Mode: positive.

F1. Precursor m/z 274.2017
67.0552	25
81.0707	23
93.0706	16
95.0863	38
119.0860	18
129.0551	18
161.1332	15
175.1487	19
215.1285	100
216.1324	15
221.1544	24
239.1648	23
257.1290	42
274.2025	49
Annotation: Likely formula C14H24O4 ([M+NH4]+, ion C14H28NO4+). tR 532 s.
Peak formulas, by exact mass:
67.0552 C5H7+
81.0707 C6H9+
93.0706 C7H9+
95.0863 C7H11+
119.0860 C9H11+
129.0551 C6H9O3+
161.1332 C12H17+
175.1487 C13H19+ (loss of CH9NO4)
215.1285 C11H19O4+ (loss of C3H9N)
221.1544 C14H21O2+ (loss of 2 H2O + NH3)
239.1648 C14H23O3+ (loss of H2O + NH3)
274.2025 precursor

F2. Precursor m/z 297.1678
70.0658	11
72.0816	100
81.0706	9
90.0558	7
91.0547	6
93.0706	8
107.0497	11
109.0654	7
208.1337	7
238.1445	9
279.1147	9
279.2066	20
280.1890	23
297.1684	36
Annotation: Low-mass fragments fit 93.0706 C7H9+, 91.0547 C7H7+, 90.0558 C3H8NO2+, 81.0706 C6H9+, 72.0816 C4H10N+, 70.0658 C4H8N+. No confident formula. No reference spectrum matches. tR 533 s.

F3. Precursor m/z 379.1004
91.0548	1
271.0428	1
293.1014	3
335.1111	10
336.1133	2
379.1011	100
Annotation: [M+Na]+ of C16H20O9; a weak lead is O=C(O)CC(=O)OCC1OC(OCc2ccccc2)C(O)C(O)C1O or something close to it. tR 534 s.
Possible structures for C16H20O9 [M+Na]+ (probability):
O=C(O)CC(=O)OCC1OC(OCc2ccccc2)C(O)C(O)C1O (0.66)
Cc1ccc(OC2OC(COC(=O)CC(=O)O)C(O)C(O)C2O)cc1 (in silico) (0.03)
something else (0.31)
Peak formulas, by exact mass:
91.0548 C7H7+
293.1014 C13H18NaO6+ (loss of C3H2O3)
335.1111 C15H20NaO7+ (loss of CO2)
379.1011 precursor

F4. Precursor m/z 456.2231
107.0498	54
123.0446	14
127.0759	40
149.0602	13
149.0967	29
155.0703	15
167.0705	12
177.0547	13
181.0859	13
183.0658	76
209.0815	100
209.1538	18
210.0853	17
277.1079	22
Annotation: Low-mass fragments fit 149.0967 C10H13O+, 127.0759 C7H11O2+, 123.0446 C7H7O2+, 107.0498 C7H7O+. No confident formula. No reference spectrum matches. tR 534 s.

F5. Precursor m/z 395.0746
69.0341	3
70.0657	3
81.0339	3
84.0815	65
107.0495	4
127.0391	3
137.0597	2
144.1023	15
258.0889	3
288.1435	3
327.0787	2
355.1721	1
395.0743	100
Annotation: Low-mass fragments fit 144.1023 C7H14NO2+, 107.0495 C7H7O+, 84.0815 C5H10N+, 81.0339 C5H5O+, 70.0657 C4H8N+, 69.0341 C4H5O+. Often a marker: 84.0815 (lysine or pipecolate immonium); isomers are possible. No confident formula. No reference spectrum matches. tR 534 s.

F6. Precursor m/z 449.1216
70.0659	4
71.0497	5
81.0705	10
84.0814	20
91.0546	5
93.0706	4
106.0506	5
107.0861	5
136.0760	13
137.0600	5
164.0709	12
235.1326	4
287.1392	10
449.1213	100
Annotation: Low-mass fragments fit 136.0760 C8H10NO+, 107.0861 C8H11+, 106.0506 C3H8NO3+, 93.0706 C7H9+, 91.0546 C7H7+, 84.0814 C5H10N+, 81.0705 C6H9+, 71.0497 C4H7O+, 70.0659 C4H8N+. Often a marker: 136.0760 (tyrosine immonium), 91.0546 (benzyl or tropylium), 84.0814 (lysine or pipecolate immonium); isomers are possible. No confident formula. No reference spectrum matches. tR 535 s.

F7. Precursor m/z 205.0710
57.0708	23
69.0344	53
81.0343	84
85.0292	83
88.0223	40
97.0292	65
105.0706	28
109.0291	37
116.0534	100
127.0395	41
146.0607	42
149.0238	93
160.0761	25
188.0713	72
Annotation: Ion formula C8H13O6+; adduct and structure open. tR 535 s.

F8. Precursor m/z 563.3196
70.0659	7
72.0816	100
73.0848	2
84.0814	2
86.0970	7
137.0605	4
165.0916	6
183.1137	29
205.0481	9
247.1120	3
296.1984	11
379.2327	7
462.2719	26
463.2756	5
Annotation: Low-mass fragments fit 86.0970 C5H12N+, 72.0816 C4H10N+, 70.0659 C4H8N+. No confident formula. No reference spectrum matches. tR 535 s.

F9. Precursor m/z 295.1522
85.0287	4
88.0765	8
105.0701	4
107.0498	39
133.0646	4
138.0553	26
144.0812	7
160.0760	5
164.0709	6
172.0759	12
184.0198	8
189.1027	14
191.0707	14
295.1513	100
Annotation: Low-mass fragments fit 144.0812 C10H10N+, 105.0701 C8H9+, 88.0765 C4H10NO+, 85.0287 C4H5O2+. No confident formula. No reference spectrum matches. tR 536 s.

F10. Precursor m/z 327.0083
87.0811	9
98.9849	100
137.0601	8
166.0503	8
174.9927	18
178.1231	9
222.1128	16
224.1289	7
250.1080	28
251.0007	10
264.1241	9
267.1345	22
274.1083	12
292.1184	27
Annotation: Likely formula C9H18Cl3O4P ([M+H]+, ion C9H19Cl3O4P+). tR 536 s.

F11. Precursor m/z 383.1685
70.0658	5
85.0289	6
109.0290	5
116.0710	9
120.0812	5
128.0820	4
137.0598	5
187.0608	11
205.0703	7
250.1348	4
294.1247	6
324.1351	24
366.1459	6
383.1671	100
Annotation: Low-mass fragments fit 120.0812 C8H10N+, 116.0710 C5H10NO2+, 109.0290 C6H5O2+, 85.0289 C4H5O2+, 70.0658 C4H8N+. Often a marker: 120.0812 (phenylalanine immonium), 70.0658 (proline immonium); isomers are possible. No confident formula. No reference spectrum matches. tR 536 s.

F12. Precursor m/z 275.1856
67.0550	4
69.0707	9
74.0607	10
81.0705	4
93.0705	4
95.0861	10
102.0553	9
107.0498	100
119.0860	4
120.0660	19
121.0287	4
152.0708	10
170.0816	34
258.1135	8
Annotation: Tentative composition C14H27O5+. tR 536 s.
Peak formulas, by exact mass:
69.0707 C5H9+
93.0705 C7H9+
95.0861 C7H11+
107.0498 C7H7O+
119.0860 C9H11+
121.0287 C7H5O2+

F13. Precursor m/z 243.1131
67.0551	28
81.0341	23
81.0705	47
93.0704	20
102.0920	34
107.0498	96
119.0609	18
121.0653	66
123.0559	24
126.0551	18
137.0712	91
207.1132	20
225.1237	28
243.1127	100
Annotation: Tentative composition C14H15N2O2+. tR 537 s.
Peak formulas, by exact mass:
67.0551 C5H7+
81.0341 C5H5O+
81.0705 C6H9+
93.0704 C7H9+
107.0498 C7H7O+
119.0609 C7H7N2+
121.0653 C8H9O+
123.0559 C6H7N2O+
126.0551 C6H8NO2+
137.0712 C7H9N2O+
243.1127 precursor

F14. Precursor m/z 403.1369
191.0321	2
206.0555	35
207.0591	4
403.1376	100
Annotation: [M+Na]+ of C19H24O8; a weak lead is COc1cc(C(O)C(CO)Oc2c(OC)cc(CO)cc2OC)ccc1O or something close to it. Likely class: Dibenzylbutane lignans. tR 537 s.
Possible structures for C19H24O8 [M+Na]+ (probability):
COc1cc(C(O)C(CO)Oc2c(OC)cc(CO)cc2OC)ccc1O (0.48)
something else (0.52)
Peak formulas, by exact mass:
191.0321 C8H8NaO4+
206.0555 C9H11NaO4+•
403.1376 precursor

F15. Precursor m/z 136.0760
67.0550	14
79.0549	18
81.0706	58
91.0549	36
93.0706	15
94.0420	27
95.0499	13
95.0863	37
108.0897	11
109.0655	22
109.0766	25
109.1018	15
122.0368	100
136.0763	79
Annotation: Ion formula C8H10NO+; adduct and structure open. tR 538 s.
Peak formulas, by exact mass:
67.0550 C5H7+ (loss of C3H3NO)
79.0549 C6H7+ (loss of C2H3NO)
81.0706 C6H9+ (loss of C2HNO)
91.0549 C7H7+ (loss of CH3NO)
93.0706 C7H9+ (loss of HNCO)
94.0420 C6H6O+•
95.0499 C6H7O+ (loss of C2H3N)
109.0655 C7H9O+ (loss of HCN)
136.0763 precursor

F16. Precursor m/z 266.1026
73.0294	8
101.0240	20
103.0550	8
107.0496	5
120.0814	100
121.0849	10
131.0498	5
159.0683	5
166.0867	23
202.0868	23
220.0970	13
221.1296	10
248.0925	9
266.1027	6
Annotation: [M+H]+ of C13H15NO5, probably N-succinyl-phenylalanine, O=C(O)CCC(=O)NC(Cc1ccccc1)C(=O)O. Likely class: Carboxylic acids and derivatives. tR 538 s.
Possible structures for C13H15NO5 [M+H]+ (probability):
N-succinyl-phenylalanine, O=C(O)CCC(=O)NC(Cc1ccccc1)C(=O)O (0.72)
something else (0.28)
Peak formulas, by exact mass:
73.0294 C3H5O2+
101.0240 C4H5O3+ (*C(=O)CCC(=O)O)
103.0550 C8H7+
107.0496 C7H7O+
120.0814 C8H10N+ phenylalanine immonium
131.0498 C9H7O+
166.0867 C9H12NO2+ (*NC(Cc1ccccc1)C(=O)O)
202.0868 C12H12NO2+ (loss of CH2O2 + H2O)
220.0970 C12H14NO3+ (loss of CH2O2)
248.0925 C13H14NO4+ (loss of H2O)
266.1027 precursor

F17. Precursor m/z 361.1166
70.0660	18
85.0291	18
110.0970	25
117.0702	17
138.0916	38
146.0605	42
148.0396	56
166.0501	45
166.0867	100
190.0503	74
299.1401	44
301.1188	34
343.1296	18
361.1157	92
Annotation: Low-mass fragments fit 148.0396 C8H6NO2+, 146.0605 C9H8NO+, 138.0916 C8H12NO+, 117.0702 C9H9+, 110.0970 C7H12N+, 85.0291 C4H5O2+. No confident formula. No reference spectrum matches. tR 538 s.

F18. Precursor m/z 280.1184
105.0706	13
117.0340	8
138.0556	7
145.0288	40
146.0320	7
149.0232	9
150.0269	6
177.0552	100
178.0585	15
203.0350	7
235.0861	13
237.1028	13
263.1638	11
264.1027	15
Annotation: Tentative composition C14H18NO5+. tR 538 s.
Peak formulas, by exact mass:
105.0706 C8H9+
117.0340 C8H5O+
138.0556 C7H8NO2+
145.0288 C9H5O2+
149.0232 C8H5O3+
177.0552 C10H9O3+
203.0350 C11H7O4+ (loss of C3H11NO)
235.0861 C12H13NO4+•

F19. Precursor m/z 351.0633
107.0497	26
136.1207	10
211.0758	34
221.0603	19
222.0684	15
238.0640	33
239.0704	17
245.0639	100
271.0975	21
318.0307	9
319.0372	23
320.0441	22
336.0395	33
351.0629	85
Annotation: Losses from the precursor: CH4O to 319.0372, HPO3 to 271.0975. Low-mass fragments fit 107.0497 C7H7O+. No confident formula. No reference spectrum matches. tR 539 s.

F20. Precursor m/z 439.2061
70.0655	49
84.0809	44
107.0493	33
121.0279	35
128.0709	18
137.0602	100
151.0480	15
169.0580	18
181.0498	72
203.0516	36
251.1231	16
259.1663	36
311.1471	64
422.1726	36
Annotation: Low-mass fragments fit 128.0709 C6H10NO2+, 107.0493 C7H7O+, 84.0809 C5H10N+, 70.0655 C4H8N+. Often a marker: 84.0809 (lysine or pipecolate immonium), 70.0655 (proline immonium); isomers are possible. No confident formula. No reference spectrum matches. tR 539 s.

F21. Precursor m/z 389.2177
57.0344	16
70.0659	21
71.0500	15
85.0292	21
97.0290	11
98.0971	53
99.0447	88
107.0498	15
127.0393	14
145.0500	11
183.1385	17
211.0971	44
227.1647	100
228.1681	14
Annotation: Losses from the precursor: C6H10O5 to 227.1647. Low-mass fragments fit 145.0500 C6H9O4+, 127.0393 C6H7O3+, 107.0498 C7H7O+, 99.0447 C5H7O2+, 98.0971 C6H12N+, 97.0290 C5H5O2+, 85.0292 C4H5O2+, 71.0500 C4H7O+, 70.0659 C4H8N+. Often a marker: 70.0659 (proline immonium); isomers are possible. No confident formula. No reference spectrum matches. tR 539 s.

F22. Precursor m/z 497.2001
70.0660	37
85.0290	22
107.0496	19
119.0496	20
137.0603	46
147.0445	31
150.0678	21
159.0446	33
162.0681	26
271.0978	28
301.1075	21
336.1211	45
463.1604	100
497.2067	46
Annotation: Low-mass fragments fit 137.0603 C8H9O2+, 107.0496 C7H7O+, 85.0290 C4H5O2+. No confident formula. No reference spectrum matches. tR 539 s.

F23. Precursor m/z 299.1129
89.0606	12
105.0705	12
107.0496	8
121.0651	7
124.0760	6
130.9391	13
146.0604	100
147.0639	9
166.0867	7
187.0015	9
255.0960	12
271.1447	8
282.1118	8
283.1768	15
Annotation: Low-mass fragments fit 146.0604 C9H8NO+, 124.0760 C7H10NO+, 121.0651 C8H9O+, 107.0496 C7H7O+, 105.0705 C8H9+, 89.0606 C4H9O2+. No confident formula. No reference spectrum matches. tR 540 s.

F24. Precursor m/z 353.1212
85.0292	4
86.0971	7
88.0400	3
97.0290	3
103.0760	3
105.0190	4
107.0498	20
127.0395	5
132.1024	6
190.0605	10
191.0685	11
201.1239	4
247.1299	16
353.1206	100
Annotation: Losses from the precursor: C6H10O5 to 191.0685. Low-mass fragments fit 132.1024 C6H14NO2+, 127.0395 C6H7O3+, 107.0498 C7H7O+, 105.0190 C3H5O4+, 103.0760 C5H11O2+, 97.0290 C5H5O2+, 88.0400 C3H6NO2+, 86.0971 C5H12N+, 85.0292 C4H5O2+. Often a marker: 86.0971 (leucine or isoleucine immonium); isomers are possible. No confident formula. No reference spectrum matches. tR 540 s.

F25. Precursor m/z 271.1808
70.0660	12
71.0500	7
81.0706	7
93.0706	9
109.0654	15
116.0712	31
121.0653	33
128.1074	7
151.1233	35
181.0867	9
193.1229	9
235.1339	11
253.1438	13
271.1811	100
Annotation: Low-mass fragments fit 151.1233 C9H15N2+, 121.0653 C8H9O+, 109.0654 C7H9O+, 93.0706 C7H9+, 81.0706 C6H9+, 71.0500 C4H7O+. No confident formula. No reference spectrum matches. tR 541 s.

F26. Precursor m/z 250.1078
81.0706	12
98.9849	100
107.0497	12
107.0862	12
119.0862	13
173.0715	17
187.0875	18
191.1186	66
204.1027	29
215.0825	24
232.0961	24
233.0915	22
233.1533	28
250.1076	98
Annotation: Tentative composition C13H16NO4+. This ion alone may not settle the call. tR 541 s.

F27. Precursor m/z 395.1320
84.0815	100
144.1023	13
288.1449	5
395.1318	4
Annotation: Low-mass fragments fit 144.1023 C7H14NO2+, 84.0815 C5H10N+. Often a marker: 84.0815 (lysine or pipecolate immonium); isomers are possible. No confident formula. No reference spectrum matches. tR 541 s.

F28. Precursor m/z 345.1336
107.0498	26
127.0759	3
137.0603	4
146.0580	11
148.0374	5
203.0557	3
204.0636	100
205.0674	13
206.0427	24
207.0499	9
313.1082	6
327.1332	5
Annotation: Tentative formulas, best first: C19H21O6+ (67% of fragment height). The first would be C19H20O6 as [M+H]+. If C19H21O6+: fragments: 313.1082 C18H17O5+, 137.0603 C8H9O2+, 107.0498 C7H7O+. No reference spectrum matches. tR 541 s.

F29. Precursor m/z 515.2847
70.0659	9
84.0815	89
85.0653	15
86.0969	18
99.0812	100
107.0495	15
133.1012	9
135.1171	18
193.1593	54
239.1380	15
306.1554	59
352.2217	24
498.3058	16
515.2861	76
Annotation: Likely formula C25H40N4O6 ([M+Na]+, ion C25H40N4NaO6+). Likely class: Polypeptides. This scan alone may not settle the call. tR 542 s.
Peak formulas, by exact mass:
70.0659 C4H8N+
84.0815 C5H10N+
85.0653 C5H9O+
86.0969 C5H12N+
99.0812 C6H11O+
107.0495 C7H7O+
133.1012 C10H13+
135.1171 C10H15+
193.1593 C13H21O+
239.1380 C10H20N2NaO3+
352.2217 C16H31N3NaO4+
515.2861 precursor

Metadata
Source: Cyrtopodium glutiniferum
Mass spectrometer: Q Exactive Plus
Preparation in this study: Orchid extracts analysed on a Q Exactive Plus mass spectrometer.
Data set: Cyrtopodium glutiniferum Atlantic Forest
